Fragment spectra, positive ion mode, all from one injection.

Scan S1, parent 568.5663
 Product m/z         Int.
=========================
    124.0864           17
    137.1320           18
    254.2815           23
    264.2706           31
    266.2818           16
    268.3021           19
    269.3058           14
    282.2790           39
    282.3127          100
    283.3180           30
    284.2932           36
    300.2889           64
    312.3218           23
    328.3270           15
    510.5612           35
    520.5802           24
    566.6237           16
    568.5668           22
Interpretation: Low-mass fragments fit 137.1320 C10H17+, 124.0864 C6H10N3+. No confident formula. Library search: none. Observed at 11.5 min.

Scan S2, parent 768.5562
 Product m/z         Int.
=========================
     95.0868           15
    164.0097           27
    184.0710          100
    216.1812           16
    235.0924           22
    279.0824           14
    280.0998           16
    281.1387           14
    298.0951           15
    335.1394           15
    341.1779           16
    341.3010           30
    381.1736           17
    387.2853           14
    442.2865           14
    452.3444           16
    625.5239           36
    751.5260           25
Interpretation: Best ion formula, uncertain: C43H79NO8P+. Observed at 10.6 min.

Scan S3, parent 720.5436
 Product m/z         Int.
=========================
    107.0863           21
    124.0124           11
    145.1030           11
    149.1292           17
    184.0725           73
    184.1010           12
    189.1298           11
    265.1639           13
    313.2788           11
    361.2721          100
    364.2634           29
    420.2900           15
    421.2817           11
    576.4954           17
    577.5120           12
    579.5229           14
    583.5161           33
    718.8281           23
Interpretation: Mass differences fit C2H8NO4P to 579.5229. Low-mass fragments fit 107.0863 C8H11+. No confident formula. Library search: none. Observed at 10.6 min.

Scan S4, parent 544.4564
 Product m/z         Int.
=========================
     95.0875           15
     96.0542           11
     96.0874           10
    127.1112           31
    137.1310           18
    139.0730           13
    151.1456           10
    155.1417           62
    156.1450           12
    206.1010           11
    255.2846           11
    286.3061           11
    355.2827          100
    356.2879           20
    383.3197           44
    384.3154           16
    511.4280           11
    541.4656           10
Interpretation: Likely formula C31H58O6 ([M+NH4]+, ion C31H62NO6+). Observed at 10.4 min.

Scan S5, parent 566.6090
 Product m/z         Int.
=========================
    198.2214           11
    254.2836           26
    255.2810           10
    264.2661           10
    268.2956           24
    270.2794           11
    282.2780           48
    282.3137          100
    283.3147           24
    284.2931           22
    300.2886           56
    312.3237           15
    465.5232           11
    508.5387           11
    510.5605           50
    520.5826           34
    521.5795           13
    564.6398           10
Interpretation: No confident formula. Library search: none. Observed at 12.3 min.

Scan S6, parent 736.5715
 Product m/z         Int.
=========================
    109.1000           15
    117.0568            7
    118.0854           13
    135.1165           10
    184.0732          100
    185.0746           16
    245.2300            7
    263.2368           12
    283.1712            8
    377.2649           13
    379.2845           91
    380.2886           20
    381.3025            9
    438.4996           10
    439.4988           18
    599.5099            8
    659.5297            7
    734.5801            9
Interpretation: Low-mass fragments fit 135.1165 C10H15+, 118.0854 C5H12NO2+. No confident formula. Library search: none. Observed at 10.9 min.

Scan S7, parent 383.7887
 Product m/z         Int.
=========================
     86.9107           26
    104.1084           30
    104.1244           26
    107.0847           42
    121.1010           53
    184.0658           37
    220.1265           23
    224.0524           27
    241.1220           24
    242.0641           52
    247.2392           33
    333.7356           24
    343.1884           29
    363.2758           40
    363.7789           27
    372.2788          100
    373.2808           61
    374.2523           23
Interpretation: Low-mass fragments fit 121.1010 C9H13+, 107.0847 C8H11+. No confident formula. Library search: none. Observed at 13.3 min.

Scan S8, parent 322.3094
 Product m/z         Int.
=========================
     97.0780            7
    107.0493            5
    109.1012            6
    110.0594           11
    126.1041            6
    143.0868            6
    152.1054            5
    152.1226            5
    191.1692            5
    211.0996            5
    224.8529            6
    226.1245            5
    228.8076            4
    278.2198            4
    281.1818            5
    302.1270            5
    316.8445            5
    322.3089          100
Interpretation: Low-mass fragments fit 109.1012 C8H13+, 107.0493 C7H7O+. No confident formula. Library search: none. Observed at 10.0 min.

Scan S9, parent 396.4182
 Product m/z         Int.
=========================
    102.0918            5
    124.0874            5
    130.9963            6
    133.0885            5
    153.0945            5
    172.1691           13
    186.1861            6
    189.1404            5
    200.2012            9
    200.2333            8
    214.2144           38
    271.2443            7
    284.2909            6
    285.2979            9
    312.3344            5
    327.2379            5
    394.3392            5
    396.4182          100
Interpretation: Best ion formula, uncertain: C26H54NO+. Observed at 10.1 min.

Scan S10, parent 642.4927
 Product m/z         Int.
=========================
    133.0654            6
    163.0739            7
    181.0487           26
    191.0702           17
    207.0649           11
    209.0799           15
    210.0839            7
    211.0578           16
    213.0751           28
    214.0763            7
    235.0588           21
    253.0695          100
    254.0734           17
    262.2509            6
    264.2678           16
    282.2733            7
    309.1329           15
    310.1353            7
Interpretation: Likely formula C36H64O8 ([M+NH4]+, ion C36H68NO8+). Observed at 10.1 min.
Peak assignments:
133.0654 C9H9O+
181.0487 C9H9O4+
191.0702 C11H11O3+
207.0649 C11H11O4+
209.0799 C11H13O4+
213.0751 C10H13O5+
235.0588 C12H11O5+
253.0695 C12H13O6+
262.2509 C18H32N+
264.2678 C18H34N+
309.1329 C16H21O6+

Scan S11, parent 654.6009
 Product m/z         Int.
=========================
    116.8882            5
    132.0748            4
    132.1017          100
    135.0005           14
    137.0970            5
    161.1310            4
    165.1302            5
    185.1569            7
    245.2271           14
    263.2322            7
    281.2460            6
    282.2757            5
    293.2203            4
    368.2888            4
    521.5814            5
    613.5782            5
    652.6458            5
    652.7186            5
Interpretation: Ranked ion formulas (unconfirmed): C40H80NO5+ (score 0.42, explains 41%). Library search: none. Observed at 12.0 min.

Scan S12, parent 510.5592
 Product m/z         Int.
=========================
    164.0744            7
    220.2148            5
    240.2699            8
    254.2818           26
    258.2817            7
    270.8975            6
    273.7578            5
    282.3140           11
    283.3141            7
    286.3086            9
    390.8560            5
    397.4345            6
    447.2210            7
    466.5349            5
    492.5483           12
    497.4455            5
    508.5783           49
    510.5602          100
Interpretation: The ion is C34H72NO+. This scan alone may not settle the call. Observed at 11.2 min.

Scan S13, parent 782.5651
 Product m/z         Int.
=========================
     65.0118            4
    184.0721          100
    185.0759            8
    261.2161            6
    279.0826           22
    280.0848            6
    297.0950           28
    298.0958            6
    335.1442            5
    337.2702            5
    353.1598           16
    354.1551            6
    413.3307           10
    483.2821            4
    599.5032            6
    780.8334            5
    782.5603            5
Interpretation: Likely formula C44H80NO8P ([M+H]+, ion C44H81NO8P+). Likely class: Glycerophospholipids. Observed at 10.6 min.
Peak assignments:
599.5032 C39H67O4+
782.5603 C44H81NO8P+ precursor

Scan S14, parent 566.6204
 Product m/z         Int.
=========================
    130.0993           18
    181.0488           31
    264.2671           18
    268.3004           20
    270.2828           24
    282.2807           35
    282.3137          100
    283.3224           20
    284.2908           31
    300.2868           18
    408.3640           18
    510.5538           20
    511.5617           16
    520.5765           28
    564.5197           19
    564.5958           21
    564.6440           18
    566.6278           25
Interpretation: Best ion formula, uncertain: C38H80NO+. This scan alone may not settle the call. Much of the strong signal is not assigned to this ion. Observed at 10.5 min.

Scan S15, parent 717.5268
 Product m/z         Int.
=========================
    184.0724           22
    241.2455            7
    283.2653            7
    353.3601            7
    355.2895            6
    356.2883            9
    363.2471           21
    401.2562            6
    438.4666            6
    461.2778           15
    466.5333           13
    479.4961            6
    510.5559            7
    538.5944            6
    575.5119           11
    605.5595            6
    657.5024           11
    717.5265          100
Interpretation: Mass differences fit C2H4O2 to 657.5024. No confident formula. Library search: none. Observed at 11.4 min.

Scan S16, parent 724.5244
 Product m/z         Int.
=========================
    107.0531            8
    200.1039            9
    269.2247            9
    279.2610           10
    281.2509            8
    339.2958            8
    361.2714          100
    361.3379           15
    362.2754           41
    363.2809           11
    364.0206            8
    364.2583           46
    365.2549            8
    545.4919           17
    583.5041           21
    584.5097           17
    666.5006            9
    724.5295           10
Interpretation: Likely formula C41H74NO7P ([M+H]+, ion C41H75NO7P+). Likely class: Glycerophospholipids. Observed at 12.2 min.
Peak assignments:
200.1039 C6H19NO4P+
269.2247 C20H29+
361.2714 C23H37O3+
364.2583 C18H39NO4P+
545.4919 C36H65O3+
583.5041 C39H67O3+
724.5295 C41H75NO7P+ precursor

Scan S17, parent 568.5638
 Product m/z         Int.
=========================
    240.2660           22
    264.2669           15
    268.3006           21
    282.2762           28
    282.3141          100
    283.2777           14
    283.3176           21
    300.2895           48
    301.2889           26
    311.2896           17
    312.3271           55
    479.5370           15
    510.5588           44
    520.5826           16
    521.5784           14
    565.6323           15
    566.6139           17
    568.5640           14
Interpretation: Ranked ion formulas (unconfirmed): C36H74NO3+ (score 0.27, explains 50%). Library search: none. Observed at 12.2 min.

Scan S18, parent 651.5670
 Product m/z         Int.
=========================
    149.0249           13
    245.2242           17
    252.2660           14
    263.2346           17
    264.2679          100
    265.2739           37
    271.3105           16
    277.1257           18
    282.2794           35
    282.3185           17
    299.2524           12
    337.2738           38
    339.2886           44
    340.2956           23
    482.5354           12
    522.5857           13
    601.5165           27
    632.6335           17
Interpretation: Ranked ion formulas (unconfirmed): C39H75N2O5+ (score 0.19, explains 57%). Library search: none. Observed at 10.4 min.

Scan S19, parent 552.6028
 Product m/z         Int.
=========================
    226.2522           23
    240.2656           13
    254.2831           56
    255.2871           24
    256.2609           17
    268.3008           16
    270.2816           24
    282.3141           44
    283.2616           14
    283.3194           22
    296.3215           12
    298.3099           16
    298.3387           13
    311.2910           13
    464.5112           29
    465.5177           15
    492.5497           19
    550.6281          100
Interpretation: No confident formula. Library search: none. Observed at 10.7 min.

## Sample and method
Species named by the depositors: Pseudomonas aeruginosa group
Instrument: maXis
Sample metadata: health: cystic fibrosis; material: sputum (uncultured)
Project: WinCF pH Experiments
